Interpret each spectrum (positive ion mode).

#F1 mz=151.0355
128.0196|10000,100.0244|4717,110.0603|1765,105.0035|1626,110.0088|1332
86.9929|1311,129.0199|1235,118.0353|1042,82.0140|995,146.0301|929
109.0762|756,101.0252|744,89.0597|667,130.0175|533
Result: Likely magnesium adduct ion: MgC5H7N2O2+. Estimated probability 0.79. Elutes at 1.9 min.

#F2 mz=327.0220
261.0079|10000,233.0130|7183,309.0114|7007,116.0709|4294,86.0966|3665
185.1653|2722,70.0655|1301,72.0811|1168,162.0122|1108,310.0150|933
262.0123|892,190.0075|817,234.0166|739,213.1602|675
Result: [M+H]+ of C11H10N4O4S2, probably Hirudonucleodisulfide b, CSc1c(C(O)CO)sc2nc3[nH]c(=O)[nH]c(=O)c3nc12. Estimated probability 0.73. Elutes at 1.9 min.
Possible structures for C11H10N4O4S2 [M+H]+ (probability): Hirudonucleodisulfide b, CSc1c(C(O)CO)sc2nc3[nH]c(=O)[nH]c(=O)c3nc12: 73%; none of these: 27%
Fragment ions: 162.0122 C7H4N3S+; 233.0130 C9H5N4O2S+; 309.0114 C11H9N4O3S2+

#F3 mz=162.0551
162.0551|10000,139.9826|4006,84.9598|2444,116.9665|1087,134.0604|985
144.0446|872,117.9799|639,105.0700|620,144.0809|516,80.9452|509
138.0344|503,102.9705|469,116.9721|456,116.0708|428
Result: Best ion formula, uncertain: C9H8NO2+. Elutes at 1.9 min.

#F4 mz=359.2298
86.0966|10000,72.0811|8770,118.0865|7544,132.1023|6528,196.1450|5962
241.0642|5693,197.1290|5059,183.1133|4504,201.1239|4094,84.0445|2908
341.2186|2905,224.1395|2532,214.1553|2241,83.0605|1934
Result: Tentatively Gln-Val-Leu, CC(C)CC(NC(=O)C(NC(=O)C(N)CCC(N)=O)C(C)C)C(=O)O or a related isomer (C16H30N4O5, [M+H]+). Estimated probability 0.51. Elutes at 2.0 min.
Possible structures for C16H30N4O5 [M+H]+ (probability): Gln-Val-Leu, CC(C)CC(NC(=O)C(NC(=O)C(N)CCC(N)=O)C(C)C)C(=O)O: 33%; Gln-Val-Ile, CCC(C)C(NC(=O)C(NC(=O)C(N)CCC(N)=O)C(C)C)C(=O)O: 12%; none of these: 55%
Fragment ions: 72.0811 C4H10N+; 83.0605 C4H7N2+; 84.0445 C4H6NO+; 86.0966 C5H12N+; 118.0865 C5H12NO2+; 132.1023 C6H14NO2+; 183.1133 C9H15N2O2+; 196.1450 C10H18N3O+; 197.1290 C10H17N2O2+; 201.1239 C9H17N2O3+; 214.1553 C10H20N3O2+; 224.1395 C11H18N3O2+; 341.2186 C16H29N4O4+

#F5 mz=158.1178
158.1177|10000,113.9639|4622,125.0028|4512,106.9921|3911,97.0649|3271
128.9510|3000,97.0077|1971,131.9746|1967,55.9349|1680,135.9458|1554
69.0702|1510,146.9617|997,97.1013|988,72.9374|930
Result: Likely formula C8H15NO2 ([M+H]+, ion C8H16NO2+). Much of the strong signal is not assigned to this ion. Elutes at 2.1 min.

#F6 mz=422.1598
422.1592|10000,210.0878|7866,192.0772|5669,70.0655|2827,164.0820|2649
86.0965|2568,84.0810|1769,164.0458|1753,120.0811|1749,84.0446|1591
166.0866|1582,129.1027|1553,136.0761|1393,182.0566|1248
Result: Tentatively O=c1n(CCCN2CCN(c3ccc(O)c(Cl)c3)CC2)nc2n1C=CC(O)C2O (C19H24ClN5O4, [M+H]+). A better scan would help confirm this. Estimated probability 0.58. Elutes at 2.0 min.
Possible structures for C19H24ClN5O4 [M+H]+ (probability): O=c1n(CCCN2CCN(c3ccc(O)c(Cl)c3)CC2)nc2n1C=CC(O)C2O: 58%; none of these: 42%
Fragment ions: 70.0655 C4H8N+; 84.0446 C4H6NO+; 84.0810 C5H10N+; 86.0965 C5H12N+; 120.0811 C8H10N+; 129.1027 C6H13N2O+; 136.0761 C8H10NO+; 164.0458 C7H6N3O2+; 164.0820 C8H10N3O+; 182.0566 C7H8N3O3+; 192.0772 C9H10N3O2+; 210.0878 C9H12N3O3+; 422.1592 precursor

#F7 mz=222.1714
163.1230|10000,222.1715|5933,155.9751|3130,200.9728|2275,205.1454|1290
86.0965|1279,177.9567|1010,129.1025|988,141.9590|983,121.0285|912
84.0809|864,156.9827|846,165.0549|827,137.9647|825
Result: Best ion formula, uncertain: C11H20N5+. Estimated probability 0.73. Elutes at 1.9 min.
Fragment ions: 84.0809 C5H10N+; 86.0965 C5H12N+; 163.1230 C10H15N2+; 205.1454 C11H17N4+; 222.1715 precursor

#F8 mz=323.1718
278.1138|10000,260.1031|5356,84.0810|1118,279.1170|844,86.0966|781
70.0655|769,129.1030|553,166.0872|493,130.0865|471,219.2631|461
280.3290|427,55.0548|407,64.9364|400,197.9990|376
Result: Likely formula C15H22N4O4 ([M+H]+, ion C15H23N4O4+). A better scan would help confirm this. Estimated probability 0.74. Elutes at 1.8 min.
Fragment ions: 55.0548 C4H7+; 70.0655 C4H8N+; 84.0810 C5H10N+; 86.0966 C5H12N+; 129.1030 C6H13N2O+; 130.0865 C6H12NO2+; 166.0872 C9H12NO2+; 260.1031 C13H14N3O3+; 278.1138 C13H16N3O4+

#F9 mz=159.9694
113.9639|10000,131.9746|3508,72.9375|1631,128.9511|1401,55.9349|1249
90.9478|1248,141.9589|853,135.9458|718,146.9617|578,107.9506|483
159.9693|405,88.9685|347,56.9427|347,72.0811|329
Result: Reads as inorganic or metal-containing ion. Estimated probability 0.80. Elutes at 1.8 min.

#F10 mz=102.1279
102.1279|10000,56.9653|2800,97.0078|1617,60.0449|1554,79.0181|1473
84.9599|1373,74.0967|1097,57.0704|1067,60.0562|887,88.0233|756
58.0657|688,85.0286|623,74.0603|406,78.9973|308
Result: Best ion formula, uncertain: C6H16N+. Elutes at 1.8 min.

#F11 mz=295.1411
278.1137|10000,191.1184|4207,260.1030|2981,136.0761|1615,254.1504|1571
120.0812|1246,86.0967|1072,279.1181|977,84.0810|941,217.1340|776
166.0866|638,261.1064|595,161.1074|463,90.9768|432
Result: Precursor loses NH3 to 278.1137. Candidate ion formulas, none certain: C13H19N4O4+, score 0.76. Top candidate: [M+H]+ of C13H18N4O4. If C13H19N4O4+: peaks explained: 278.1137 C13H16N3O4+, 260.1030 C13H14N3O3+, 191.1184 C11H15N2O+, 166.0866 C9H12NO2+, 161.1074 C10H13N2+, 136.0761 C8H10NO+, 120.0812 C8H10N+, 86.0967 C5H12N+, 84.0810 C5H10N+. Elutes at 1.8 min.

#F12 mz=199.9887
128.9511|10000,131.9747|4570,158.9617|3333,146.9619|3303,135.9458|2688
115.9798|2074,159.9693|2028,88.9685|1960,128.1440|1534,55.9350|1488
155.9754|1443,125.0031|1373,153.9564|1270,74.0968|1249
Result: Reads as inorganic or metal-containing ion. Estimated probability 0.80. Elutes at 1.7 min.

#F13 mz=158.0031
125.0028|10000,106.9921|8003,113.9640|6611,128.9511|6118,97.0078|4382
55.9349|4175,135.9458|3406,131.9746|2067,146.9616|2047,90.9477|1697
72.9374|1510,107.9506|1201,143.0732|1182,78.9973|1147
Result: Likely iron adduct ion: FeC5H10O2+. A better scan would help confirm this. Estimated probability 0.95. Elutes at 2.0 min.

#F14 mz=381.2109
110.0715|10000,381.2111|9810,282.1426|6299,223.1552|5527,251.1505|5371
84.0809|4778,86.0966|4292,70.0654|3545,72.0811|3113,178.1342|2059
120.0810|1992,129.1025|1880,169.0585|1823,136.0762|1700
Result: Likely formula C16H30N4O5 ([M+Na]+, ion C16H30N4NaO5+). A better scan would help confirm this. Estimated probability 0.73. Elutes at 2.1 min.
Possible structures for C16H30N4O5 [M+Na]+ (probability): Ile-Gln-Val, CCC(C)C(N)C(=O)NC(CCC(N)=O)C(=O)NC(C(=O)O)C(C)C: 11%; none of these: 89%
Fragment ions: 70.0654 C4H8N+; 72.0811 C4H10N+; 84.0809 C5H10N+; 86.0966 C5H12N+; 110.0715 C5H8N3+; 120.0810 C8H10N+; 129.1025 C6H13N2O+; 136.0762 C8H10NO+; 169.0585 C5H10N2NaO3+; 178.1342 C10H16N3+; 251.1505 C12H19N4O2+; 282.1426 C11H21N3NaO4+; 381.2111 precursor

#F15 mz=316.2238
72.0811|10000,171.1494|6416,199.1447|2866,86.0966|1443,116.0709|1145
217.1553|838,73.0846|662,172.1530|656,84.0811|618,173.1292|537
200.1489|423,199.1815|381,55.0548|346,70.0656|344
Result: Likely CC(C)C(N)C(=O)NC(C(=O)NC(C(=O)O)C(C)C)C(C)C or a close isomer (C15H29N3O4, [M+H]+). Estimated probability 0.71. Elutes at 1.8 min.
Possible structures for C15H29N3O4 [M+H]+ (probability): CC(C)C(N)C(=O)NC(C(=O)NC(C(=O)O)C(C)C)C(C)C: 71%; none of these: 29%
Fragment ions: 72.0811 C4H10N+; 84.0811 C5H10N+; 86.0966 C5H12N+; 116.0709 C5H10NO2+; 171.1494 C9H19N2O+; 173.1292 C8H17N2O2+; 199.1447 C10H19N2O2+; 217.1553 C10H21N2O3+

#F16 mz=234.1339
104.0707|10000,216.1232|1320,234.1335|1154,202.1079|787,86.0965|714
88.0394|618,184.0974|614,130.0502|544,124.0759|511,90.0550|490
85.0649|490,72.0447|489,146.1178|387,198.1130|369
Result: Tentatively Methyl pantothenate, COC(=O)CCNC(=O)C(O)C(C)(C)CO (C10H19NO5, [M+H]+). Estimated probability 0.64. Elutes at 1.9 min.
Possible structures for C10H19NO5 [M+H]+ (probability): Methyl pantothenate, COC(=O)CCNC(=O)C(O)C(C)(C)CO: 64%; none of these: 36%
Fragment ions: 72.0447 C3H6NO+; 85.0649 C5H9O+; 86.0965 C5H12N+; 88.0394 C3H6NO2+; 90.0550 C3H8NO2+; 104.0707 C4H10NO2+; 124.0759 C7H10NO+; 130.0502 C5H8NO3+; 184.0974 C9H14NO3+; 202.1079 C9H16NO4+; 216.1232 C10H18NO4+; 234.1335 precursor

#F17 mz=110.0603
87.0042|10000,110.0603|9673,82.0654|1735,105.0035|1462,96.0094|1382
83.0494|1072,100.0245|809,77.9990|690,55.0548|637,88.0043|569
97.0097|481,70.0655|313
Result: Best ion formula, uncertain: C6H8NO+. A better scan would help confirm this. Much of the strong signal is not assigned to this ion. Elutes at 1.6 min.

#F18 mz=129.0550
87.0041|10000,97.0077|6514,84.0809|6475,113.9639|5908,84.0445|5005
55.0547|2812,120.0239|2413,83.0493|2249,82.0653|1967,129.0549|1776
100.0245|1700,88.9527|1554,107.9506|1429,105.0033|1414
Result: Precursor loses CH2O2 to 83.0493, C2H2O3 to 55.0547. By mass alone: 84.0445 C4H6NO+, 83.0493 C5H7O+, 55.0547 C4H7+. Elutes at 1.9 min.

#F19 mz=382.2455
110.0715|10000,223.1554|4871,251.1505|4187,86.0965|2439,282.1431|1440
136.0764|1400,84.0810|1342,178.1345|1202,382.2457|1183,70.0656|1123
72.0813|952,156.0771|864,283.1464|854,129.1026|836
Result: Tentatively CCC(C)C(NC(=O)C(Cc1cnc[nH]1)NC(=O)C(N)CC(C)C)C(=O)O or a related isomer (C18H31N5O4, [M+H]+). Estimated probability 0.52. Elutes at 2.0 min.
Fragment ions: 70.0656 C4H8N+; 72.0813 C4H10N+; 84.0810 C5H10N+; 86.0965 C5H12N+; 110.0715 C5H8N3+; 129.1026 C6H13N2O+; 136.0764 C8H10NO+; 156.0771 C6H10N3O2+; 178.1345 C10H16N3+; 223.1554 C11H19N4O+; 251.1505 C12H19N4O2+; 382.2457 precursor

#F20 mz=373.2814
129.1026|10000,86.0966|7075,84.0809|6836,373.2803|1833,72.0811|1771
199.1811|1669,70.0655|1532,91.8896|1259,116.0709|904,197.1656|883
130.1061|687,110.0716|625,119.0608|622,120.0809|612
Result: Tentatively Lys-Ile-Leu, CCC(C)C(NC(=O)C(N)CCCCN)C(=O)NC(CC(C)C)C(=O)O or a related isomer (C18H36N4O4, [M+H]+). Likely class: Polypeptides. Estimated probability 0.52. Elutes at 2.0 min.
Fragment ions: 70.0655 C4H8N+; 72.0811 C4H10N+; 84.0809 C5H10N+; 86.0966 C5H12N+; 110.0716 C5H8N3+; 116.0709 C5H10NO2+; 119.0608 C7H7N2+; 120.0809 C8H10N+; 129.1026 C6H13N2O+; 197.1656 C11H21N2O+; 199.1811 C11H23N2O+; 373.2803 precursor

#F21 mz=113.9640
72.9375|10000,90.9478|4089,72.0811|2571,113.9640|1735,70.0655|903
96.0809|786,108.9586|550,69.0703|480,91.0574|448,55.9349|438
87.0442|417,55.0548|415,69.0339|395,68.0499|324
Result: Likely iron adduct ion: FeC2H4NO+. Estimated probability 0.97. Elutes at 1.7 min.

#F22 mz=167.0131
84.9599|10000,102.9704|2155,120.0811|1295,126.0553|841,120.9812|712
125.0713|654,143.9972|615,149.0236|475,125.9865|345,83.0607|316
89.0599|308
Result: Likely calcium adduct ion: CaC5H7N2O2+. Estimated probability 0.65. Elutes at 1.9 min.

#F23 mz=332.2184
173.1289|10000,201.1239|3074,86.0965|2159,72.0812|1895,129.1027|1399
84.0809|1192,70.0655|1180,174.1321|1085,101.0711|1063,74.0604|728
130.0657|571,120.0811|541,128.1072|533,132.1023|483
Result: Likely formula C15H29N3O5 ([M+H]+, ion C15H30N3O5+). Estimated probability 0.92. Elutes at 2.0 min.
Possible structures for C15H29N3O5 [M+H]+ (probability): Thr-Val-Leu, CC(C)CC(NC(=O)C(NC(=O)C(N)C(C)O)C(C)C)C(=O)O: 20%; Thr-Val-Ile, CCC(C)C(NC(=O)C(NC(=O)C(N)C(C)O)C(C)C)C(=O)O: 14%; none of these: 66%
Fragment ions: 70.0655 C4H8N+; 72.0812 C4H10N+; 74.0604 C3H8NO+; 84.0809 C5H10N+; 86.0965 C5H12N+; 101.0711 C4H9N2O+; 120.0811 C8H10N+; 128.1072 C7H14NO+; 129.1027 C6H13N2O+; 130.0657 C9H8N+; 132.1023 C6H14NO2+; 173.1289 C8H17N2O2+; 201.1239 C9H17N2O3+

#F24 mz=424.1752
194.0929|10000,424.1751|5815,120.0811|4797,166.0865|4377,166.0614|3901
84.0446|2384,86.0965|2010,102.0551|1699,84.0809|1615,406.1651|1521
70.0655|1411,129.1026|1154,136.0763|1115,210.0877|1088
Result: Precursor loses H2O to 406.1651. By mass alone: 136.0763 C8H10NO+, 129.1026 C6H13N2O+, 120.0811 C8H10N+, 102.0551 C4H8NO2+, 86.0965 C5H12N+, 84.0809 C5H10N+, 84.0446 C4H6NO+, 70.0655 C4H8N+. Candidate ion formulas, none certain: C16H30N3O8S+, score 0.24. Elutes at 1.9 min.

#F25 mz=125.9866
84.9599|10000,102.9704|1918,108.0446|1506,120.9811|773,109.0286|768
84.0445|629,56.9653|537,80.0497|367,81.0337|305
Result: Likely calcium adduct ion: CaC3H4NO2+. Estimated probability 0.65. Elutes at 1.6 min.

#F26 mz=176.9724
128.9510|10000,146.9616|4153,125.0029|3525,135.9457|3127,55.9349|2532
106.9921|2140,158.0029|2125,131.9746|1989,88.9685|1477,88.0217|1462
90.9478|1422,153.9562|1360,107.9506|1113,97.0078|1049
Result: Reads as inorganic or metal-containing ion. Estimated probability 0.80. Elutes at 1.9 min.

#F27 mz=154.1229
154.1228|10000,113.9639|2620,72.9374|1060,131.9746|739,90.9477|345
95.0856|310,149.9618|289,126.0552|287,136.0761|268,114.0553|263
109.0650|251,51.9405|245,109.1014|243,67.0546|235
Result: Best ion formula, uncertain: C9H16NO+. A better scan would help confirm this. Elutes at 2.0 min.

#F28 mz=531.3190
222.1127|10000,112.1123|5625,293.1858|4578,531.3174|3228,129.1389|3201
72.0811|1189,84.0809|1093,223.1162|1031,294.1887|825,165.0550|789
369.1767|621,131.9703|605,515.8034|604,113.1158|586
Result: Tentatively Kukoamine A, O=C(CCc1ccc(O)c(O)c1)NCCCNCCCCNCCCNC(=O)CCc1ccc(O)c(O)c1 or a related isomer (C28H42N4O6, [M+H]+). Estimated probability 0.64. Elutes at 1.9 min.
Possible structures for C28H42N4O6 [M+H]+ (probability): Kukoamine A, O=C(CCc1ccc(O)c(O)c1)NCCCNCCCCNCCCNC(=O)CCc1ccc(O)c(O)c1: 30%; Kukoamine B, NCCCN(CCCCNCCCNC(=O)CCc1ccc(O)c(O)c1)C(=O)CCc1ccc(O)c(O)c1: 20%; Kukoamine D, NCCCNCCCCN(CCCNC(=O)CCc1ccc(O)c(O)c1)C(=O)CCc1ccc(O)c(O)c1: 11%; NCCCNCCCCNCCCN(C(=O)CCc1ccc(O)c(O)c1)C(=O)CCc1ccc(O)c(O)c1: 5%; Kukoamine C, NCCCN(CCCCN(CCCN)C(=O)CCc1ccc(O)c(O)c1)C(=O)CCc1ccc(O)c(O)c1: 4%; none of these: 30%
Fragment ions: 72.0811 C4H10N+; 84.0809 C5H10N+; 112.1123 C7H14N+; 129.1389 C7H17N2+; 165.0550 C9H9O3+; 222.1127 C12H16NO3+; 293.1858 C16H25N2O3+; 369.1767 C16H25N4O6+; 531.3174 precursor

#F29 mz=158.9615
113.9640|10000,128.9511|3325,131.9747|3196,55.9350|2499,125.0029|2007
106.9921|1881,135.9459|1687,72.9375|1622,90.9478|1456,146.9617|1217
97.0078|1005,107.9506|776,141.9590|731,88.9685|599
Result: Reads as inorganic or metal-containing ion. Estimated probability 0.80. Elutes at 1.6 min.

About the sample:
Organism or sample type: Homo sapiens
MS platform: Q Exactive
Preparation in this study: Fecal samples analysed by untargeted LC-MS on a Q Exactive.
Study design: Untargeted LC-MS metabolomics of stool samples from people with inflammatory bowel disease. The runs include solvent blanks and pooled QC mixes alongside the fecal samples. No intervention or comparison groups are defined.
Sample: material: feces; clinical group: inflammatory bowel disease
Title: IBD Stool Samples Metabolomics
Repository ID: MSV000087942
